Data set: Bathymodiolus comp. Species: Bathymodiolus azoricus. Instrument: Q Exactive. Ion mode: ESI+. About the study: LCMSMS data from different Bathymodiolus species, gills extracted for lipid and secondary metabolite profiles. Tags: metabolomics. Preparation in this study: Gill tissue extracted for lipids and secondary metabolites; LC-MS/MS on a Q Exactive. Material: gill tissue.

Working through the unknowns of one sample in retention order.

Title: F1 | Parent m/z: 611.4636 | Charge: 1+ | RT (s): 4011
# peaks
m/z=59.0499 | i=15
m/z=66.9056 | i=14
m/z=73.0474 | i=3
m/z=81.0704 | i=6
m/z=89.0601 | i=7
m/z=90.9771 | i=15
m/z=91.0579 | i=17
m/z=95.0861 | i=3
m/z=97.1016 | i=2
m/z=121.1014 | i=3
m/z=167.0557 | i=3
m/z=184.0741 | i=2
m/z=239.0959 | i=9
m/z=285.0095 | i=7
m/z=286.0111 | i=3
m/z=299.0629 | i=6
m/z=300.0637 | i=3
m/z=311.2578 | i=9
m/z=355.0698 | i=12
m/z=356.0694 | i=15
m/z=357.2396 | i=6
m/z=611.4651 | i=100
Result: Best ion formula, uncertain: C37H64NaO5+.

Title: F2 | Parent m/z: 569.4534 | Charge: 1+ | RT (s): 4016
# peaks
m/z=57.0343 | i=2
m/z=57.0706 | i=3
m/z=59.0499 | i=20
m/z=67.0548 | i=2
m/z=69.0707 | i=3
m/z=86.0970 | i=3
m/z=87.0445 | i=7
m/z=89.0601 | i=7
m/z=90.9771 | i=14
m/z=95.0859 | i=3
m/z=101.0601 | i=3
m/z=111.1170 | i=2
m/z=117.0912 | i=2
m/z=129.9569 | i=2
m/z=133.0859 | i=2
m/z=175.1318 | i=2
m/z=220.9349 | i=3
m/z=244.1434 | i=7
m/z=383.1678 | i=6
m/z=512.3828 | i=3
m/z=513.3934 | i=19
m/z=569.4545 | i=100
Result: Mass differences fit C4H8 to 513.3934. Low-mass fragments fit 133.0859 C6H13O3+, 117.0912 C6H13O2+, 111.1170 C8H15+, 101.0601 C5H9O2+, 95.0859 C7H11+, 89.0601 C4H9O2+, 87.0445 C4H7O2+, 86.0970 C5H12N+, 69.0707 C5H9+, 67.0548 C5H7+, 59.0499 C3H7O+. Often a marker: 89.0601 (polyethylene glycol unit), 86.0970 (leucine or isoleucine immonium); isomers are possible.

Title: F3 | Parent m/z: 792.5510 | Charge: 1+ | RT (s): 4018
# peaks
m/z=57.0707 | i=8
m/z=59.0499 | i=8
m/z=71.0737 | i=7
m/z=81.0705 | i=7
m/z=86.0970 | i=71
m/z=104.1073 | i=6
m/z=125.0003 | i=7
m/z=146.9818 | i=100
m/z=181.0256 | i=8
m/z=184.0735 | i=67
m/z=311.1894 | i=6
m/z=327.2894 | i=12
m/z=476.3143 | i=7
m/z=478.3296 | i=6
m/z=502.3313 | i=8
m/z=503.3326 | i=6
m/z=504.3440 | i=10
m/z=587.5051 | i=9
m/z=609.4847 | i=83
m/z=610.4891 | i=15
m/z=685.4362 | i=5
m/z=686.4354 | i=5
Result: Best ion formula, uncertain: C43H80NNaO8P+. Class: Glycerophospholipids.
Peak assignments: 57.0707 C4H9+ | 59.0499 C3H7O+ | 81.0705 C6H9+ | 86.0970 C5H12N+ | 104.1073 C5H14NO+ | 146.9818 C2H5NaO4P+ | 327.2894 C20H39O3+ | 476.3143 C24H47NO6P+ | 502.3313 C26H49NO6P+ | 504.3440 C24H52NNaO6P+ | 587.5051 C38H67O4+

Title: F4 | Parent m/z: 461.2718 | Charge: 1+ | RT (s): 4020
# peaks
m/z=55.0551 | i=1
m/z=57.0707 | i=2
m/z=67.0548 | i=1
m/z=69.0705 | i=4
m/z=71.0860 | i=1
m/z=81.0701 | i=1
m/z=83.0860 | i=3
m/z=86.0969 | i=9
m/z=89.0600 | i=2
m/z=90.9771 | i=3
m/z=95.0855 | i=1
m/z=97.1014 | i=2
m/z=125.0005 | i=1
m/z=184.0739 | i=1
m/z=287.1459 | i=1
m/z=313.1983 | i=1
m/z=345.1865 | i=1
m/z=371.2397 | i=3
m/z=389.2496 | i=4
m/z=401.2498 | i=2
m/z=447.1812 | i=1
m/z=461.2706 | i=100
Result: Low-mass fragments fit 97.1014 C7H13+, 95.0855 C7H11+, 89.0600 C4H9O2+, 86.0969 C5H12N+, 83.0860 C6H11+, 81.0701 C6H9+, 71.0860 C5H11+, 69.0705 C5H9+, 67.0548 C5H7+. Often a marker: 89.0600 (polyethylene glycol unit); isomers are possible.

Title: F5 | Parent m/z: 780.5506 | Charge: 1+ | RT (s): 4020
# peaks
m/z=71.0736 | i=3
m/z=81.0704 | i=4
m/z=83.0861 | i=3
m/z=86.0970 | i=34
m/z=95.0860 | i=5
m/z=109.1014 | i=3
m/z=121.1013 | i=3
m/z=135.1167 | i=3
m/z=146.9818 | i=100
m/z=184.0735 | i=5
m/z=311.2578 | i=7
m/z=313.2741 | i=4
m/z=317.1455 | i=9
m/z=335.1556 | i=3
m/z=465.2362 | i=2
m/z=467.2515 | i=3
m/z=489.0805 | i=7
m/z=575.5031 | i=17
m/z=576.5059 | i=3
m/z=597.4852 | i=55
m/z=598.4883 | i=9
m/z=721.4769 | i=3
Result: C42H80NNaO8P+; most likely C42H80NO8P as [M+Na]+. No structure assigned. Class: Glycerophospholipids.
Peak assignments: 81.0704 C6H9+ | 86.0970 C5H12N+ | 95.0860 C7H11+ | 146.9818 C2H5NaO4P+ | 313.2741 C19H37O3+

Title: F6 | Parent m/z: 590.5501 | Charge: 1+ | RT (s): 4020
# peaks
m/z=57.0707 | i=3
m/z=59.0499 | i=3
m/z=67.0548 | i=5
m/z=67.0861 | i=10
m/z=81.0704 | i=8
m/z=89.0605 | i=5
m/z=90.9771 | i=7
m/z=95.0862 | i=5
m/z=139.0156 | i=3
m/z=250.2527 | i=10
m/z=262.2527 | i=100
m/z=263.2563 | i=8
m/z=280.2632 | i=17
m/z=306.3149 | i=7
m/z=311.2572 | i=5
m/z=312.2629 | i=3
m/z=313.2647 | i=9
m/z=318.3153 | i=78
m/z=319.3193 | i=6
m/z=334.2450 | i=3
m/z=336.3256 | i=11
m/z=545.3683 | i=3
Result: Tentatively the lipid Cer 38:3;O2 (C38H71NO3, [M+H]+).
Peak assignments: 67.0548 C5H7+ | 81.0704 C6H9+ | 95.0862 C7H11+ | 250.2527 C17H32N+ | 262.2527 C18H32N+ | 318.3153 C22H40N+

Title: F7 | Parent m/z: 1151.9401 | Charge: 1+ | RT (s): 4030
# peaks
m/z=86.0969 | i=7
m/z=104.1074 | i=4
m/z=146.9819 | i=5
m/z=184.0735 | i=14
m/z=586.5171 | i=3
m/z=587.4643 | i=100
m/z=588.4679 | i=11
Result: Ion formula C70H128NaO10+; adduct and structure open. Another ion of the same compound would help confirm this. Some main peaks are unassigned, so the spectrum may be mixed.

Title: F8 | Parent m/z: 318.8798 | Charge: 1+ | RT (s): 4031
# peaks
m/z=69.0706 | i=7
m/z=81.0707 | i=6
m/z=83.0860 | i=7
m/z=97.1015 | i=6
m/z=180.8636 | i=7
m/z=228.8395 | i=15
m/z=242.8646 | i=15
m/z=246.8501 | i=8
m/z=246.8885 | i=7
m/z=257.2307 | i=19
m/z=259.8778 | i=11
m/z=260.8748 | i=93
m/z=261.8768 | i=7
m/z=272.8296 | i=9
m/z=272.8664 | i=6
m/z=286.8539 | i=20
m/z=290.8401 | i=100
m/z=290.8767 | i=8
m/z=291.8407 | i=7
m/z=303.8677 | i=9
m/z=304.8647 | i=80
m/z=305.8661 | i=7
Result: Reads as inorganic or metal-containing ion.
